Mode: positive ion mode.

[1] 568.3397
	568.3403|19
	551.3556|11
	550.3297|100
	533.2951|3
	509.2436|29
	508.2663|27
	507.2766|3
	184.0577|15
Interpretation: A weak lead: LPC 22:6, C30H50NO7P, [M+H]+. This scan alone may not settle the call. Retention 406 s.
Annotated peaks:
  550.3297 C30H49NO6P+
  568.3403 precursor

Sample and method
Source: Homo sapiens
Acquired on: LTQ Velos ETD
Material: blood plasma
Method: LC-MS/MS lipidomics positive mode
Clinical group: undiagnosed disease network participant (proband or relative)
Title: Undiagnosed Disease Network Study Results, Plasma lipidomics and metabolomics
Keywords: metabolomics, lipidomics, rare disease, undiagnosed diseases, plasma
